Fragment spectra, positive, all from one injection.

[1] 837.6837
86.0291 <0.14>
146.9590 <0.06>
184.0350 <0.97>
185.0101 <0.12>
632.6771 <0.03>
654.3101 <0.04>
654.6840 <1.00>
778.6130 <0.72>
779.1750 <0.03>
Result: The ion is C47H95N2NaO6P+. This scan alone may not settle the call. It comes off at 34.0 min.

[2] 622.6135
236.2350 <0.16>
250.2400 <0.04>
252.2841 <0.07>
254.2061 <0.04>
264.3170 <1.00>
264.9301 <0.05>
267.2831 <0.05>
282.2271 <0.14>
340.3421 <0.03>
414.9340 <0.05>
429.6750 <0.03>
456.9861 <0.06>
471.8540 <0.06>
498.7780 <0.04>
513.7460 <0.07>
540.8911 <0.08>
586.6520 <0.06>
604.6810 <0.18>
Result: Ion formula probably C40H80NO3+. This scan alone may not settle the call. Much of the strong signal is not assigned to this ion. It comes off at 34.0 min.

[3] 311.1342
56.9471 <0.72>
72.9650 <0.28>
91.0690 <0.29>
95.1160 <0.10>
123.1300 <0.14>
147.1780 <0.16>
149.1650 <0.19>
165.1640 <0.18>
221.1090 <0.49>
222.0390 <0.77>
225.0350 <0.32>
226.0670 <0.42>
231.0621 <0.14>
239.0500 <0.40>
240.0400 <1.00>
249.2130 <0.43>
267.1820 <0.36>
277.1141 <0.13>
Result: Reads as siloxane background ion. This scan alone may not settle the call. It comes off at 34.0 min.

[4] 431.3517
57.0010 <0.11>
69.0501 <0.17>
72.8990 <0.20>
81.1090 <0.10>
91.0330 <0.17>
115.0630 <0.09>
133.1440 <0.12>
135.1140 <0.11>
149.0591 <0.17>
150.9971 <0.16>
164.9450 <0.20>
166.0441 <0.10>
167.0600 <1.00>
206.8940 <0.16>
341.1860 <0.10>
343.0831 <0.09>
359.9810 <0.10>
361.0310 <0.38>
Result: Ion formula probably C28H47O3+. This scan alone may not settle the call. Much of the strong signal is not assigned to this ion. It comes off at 34.0 min.

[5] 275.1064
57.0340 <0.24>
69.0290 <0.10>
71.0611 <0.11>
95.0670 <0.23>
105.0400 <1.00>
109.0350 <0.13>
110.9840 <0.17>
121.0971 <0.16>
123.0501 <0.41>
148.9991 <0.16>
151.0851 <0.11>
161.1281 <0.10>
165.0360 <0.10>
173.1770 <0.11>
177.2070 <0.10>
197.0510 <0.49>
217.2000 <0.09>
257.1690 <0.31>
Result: No confident formula. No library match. It comes off at 34.0 min.

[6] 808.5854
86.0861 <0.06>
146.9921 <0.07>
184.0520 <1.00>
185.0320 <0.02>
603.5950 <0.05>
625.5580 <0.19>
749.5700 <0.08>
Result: Ion formula probably C46H83NO8P+. It comes off at 34.0 min.

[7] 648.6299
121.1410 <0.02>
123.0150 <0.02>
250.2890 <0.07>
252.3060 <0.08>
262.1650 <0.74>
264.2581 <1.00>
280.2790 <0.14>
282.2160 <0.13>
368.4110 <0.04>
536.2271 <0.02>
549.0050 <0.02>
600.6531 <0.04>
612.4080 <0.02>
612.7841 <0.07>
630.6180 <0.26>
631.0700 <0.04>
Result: Mass differences fit H2O to 630.6180. Ion formula probably C42H82NO3+. Much of the strong signal is not assigned to this ion. It comes off at 34.0 min.

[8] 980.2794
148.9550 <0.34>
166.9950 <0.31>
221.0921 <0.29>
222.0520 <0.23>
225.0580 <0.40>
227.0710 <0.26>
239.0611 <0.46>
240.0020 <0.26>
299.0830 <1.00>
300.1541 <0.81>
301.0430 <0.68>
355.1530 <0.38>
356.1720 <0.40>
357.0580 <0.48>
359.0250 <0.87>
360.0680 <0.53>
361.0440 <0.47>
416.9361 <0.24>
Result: Reads as siloxane background ion. This scan alone may not settle the call. It comes off at 34.0 min.

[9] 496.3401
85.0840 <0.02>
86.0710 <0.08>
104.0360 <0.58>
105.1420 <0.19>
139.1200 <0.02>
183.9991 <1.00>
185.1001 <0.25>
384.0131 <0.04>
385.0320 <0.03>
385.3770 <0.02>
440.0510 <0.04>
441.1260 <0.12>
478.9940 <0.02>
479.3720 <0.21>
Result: The ion is C24H51NO7P+. This scan alone may not settle the call. Much of the strong signal is not assigned to this ion. It comes off at 34.0 min.

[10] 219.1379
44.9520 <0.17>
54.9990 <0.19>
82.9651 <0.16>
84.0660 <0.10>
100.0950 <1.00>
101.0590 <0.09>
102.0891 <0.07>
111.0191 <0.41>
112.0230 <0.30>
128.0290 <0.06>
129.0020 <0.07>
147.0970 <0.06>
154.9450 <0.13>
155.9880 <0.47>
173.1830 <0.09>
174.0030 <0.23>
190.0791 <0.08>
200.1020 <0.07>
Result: No confident formula. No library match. It comes off at 34.0 min.

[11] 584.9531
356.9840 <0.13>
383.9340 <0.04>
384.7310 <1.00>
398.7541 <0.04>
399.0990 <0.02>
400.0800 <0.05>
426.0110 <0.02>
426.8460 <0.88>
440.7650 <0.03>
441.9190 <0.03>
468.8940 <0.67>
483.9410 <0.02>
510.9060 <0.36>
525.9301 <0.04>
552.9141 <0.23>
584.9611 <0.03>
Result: Reads as inorganic or metal-containing ion. It comes off at 34.0 min.

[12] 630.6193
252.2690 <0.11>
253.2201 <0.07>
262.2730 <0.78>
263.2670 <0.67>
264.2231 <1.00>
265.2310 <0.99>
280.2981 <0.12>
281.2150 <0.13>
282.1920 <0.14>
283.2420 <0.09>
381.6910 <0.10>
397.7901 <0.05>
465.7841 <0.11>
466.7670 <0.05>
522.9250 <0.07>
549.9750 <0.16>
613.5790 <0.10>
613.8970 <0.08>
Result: Ion formula probably C42H80NO2+. This scan alone may not settle the call. Much of the strong signal is not assigned to this ion. It comes off at 34.0 min.

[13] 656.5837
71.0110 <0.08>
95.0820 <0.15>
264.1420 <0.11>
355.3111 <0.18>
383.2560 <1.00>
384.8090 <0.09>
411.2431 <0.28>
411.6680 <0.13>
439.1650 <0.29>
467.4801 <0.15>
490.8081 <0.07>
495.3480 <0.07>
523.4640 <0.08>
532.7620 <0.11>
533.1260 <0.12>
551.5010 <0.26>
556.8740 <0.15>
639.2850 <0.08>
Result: Fragments: 551.5010 C35H67O4+, 467.4801 C31H63O2+. Ion formula probably C39H78NO6+. Much of the strong signal is not assigned to this ion. It comes off at 34.0 min.

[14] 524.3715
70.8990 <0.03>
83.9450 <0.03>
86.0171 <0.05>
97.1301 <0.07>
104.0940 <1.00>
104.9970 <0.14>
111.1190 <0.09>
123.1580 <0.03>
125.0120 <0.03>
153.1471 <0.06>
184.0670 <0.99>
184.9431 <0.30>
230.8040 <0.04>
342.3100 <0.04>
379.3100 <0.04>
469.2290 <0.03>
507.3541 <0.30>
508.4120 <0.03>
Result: The ion is C26H55NO7P+. Much of the strong signal is not assigned to this ion. It comes off at 34.0 min.

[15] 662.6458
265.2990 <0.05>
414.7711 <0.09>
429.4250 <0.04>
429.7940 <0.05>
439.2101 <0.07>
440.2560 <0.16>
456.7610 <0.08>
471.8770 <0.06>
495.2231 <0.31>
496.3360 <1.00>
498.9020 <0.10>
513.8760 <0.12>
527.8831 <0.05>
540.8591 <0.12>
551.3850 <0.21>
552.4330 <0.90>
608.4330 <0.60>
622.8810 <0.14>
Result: Ion formula probably C43H84NO3+. This scan alone may not settle the call. Much of the strong signal is not assigned to this ion. It comes off at 34.0 min.

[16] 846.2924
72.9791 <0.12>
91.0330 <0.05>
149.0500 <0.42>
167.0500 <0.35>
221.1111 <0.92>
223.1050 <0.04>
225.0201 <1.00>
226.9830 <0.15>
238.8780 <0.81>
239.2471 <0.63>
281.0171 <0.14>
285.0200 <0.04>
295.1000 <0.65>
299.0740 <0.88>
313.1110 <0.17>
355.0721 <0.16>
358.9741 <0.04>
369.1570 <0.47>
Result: Reads as siloxane background ion. This scan alone may not settle the call. It comes off at 34.0 min.

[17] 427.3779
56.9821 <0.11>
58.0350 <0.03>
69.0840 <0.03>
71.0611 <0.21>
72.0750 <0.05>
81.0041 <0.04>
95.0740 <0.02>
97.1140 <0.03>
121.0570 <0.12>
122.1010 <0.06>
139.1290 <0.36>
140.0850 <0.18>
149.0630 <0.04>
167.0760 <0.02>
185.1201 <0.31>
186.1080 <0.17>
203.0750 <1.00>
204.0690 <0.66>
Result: The ion is C26H51O4+. This scan alone may not settle the call. Much of the strong signal is not assigned to this ion. It comes off at 34.0 min.

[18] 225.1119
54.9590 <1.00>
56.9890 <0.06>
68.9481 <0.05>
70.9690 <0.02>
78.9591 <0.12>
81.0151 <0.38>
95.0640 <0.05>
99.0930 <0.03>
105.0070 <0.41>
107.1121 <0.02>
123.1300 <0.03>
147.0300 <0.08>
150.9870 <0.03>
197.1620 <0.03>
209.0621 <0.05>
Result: The ion is C12H17O4+. This scan alone may not settle the call. It comes off at 34.0 min.

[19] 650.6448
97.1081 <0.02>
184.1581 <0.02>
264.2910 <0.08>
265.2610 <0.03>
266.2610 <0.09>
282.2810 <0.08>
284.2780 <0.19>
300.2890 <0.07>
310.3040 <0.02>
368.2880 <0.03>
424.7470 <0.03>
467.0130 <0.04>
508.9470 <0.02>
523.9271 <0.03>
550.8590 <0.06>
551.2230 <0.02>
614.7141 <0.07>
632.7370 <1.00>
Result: Ion formula probably C42H84NO3+. Much of the strong signal is not assigned to this ion. It comes off at 34.0 min.

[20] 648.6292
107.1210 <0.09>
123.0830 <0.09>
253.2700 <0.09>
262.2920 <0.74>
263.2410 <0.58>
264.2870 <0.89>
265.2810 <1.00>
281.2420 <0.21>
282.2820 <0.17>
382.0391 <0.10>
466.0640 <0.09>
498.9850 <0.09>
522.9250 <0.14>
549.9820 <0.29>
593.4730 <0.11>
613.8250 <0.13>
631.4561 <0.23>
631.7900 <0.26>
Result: Ion formula probably C42H82NO3+. Much of the strong signal is not assigned to this ion. It comes off at 34.0 min.

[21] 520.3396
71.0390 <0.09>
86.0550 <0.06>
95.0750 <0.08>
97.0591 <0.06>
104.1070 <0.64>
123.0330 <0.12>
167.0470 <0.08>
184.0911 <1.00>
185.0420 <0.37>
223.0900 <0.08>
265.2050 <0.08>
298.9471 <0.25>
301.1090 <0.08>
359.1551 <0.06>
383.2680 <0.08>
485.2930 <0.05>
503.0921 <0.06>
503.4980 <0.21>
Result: The ion is C26H51NO7P+. This scan alone may not settle the call. Much of the strong signal is not assigned to this ion. It comes off at 34.0 min.

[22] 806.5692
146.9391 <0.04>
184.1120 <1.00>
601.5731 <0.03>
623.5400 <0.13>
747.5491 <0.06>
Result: C46H81NO8P+; most likely C46H80NO8P as [M+H]+. No structure assigned. Class: Glycerophospholipids. It comes off at 34.0 min.

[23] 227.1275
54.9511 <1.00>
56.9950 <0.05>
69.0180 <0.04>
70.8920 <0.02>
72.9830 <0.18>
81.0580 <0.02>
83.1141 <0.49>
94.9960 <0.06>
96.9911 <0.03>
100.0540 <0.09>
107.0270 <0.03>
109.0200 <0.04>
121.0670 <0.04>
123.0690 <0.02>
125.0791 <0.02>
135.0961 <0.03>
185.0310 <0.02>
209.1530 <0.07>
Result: Ion formula probably C12H19O4+. This scan alone may not settle the call. Much of the strong signal is not assigned to this ion. It comes off at 34.0 min.

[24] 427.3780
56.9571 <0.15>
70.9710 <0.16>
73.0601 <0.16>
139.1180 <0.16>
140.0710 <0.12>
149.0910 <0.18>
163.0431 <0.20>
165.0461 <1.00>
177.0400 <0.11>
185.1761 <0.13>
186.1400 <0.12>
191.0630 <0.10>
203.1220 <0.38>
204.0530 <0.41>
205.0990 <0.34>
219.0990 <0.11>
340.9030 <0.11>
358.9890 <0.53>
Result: The ion is C26H51O4+. This scan alone may not settle the call. Much of the strong signal is not assigned to this ion. It comes off at 34.0 min.

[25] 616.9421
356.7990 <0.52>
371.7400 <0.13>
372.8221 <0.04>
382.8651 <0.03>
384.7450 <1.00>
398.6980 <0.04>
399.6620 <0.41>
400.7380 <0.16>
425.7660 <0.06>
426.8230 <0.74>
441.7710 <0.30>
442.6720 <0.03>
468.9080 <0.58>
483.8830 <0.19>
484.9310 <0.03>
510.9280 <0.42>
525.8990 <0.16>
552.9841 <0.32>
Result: Reads as inorganic or metal-containing ion. It comes off at 34.0 min.

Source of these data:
Organism: Homo sapiens
Acquired on: Orbitrap Eclipse
Preparation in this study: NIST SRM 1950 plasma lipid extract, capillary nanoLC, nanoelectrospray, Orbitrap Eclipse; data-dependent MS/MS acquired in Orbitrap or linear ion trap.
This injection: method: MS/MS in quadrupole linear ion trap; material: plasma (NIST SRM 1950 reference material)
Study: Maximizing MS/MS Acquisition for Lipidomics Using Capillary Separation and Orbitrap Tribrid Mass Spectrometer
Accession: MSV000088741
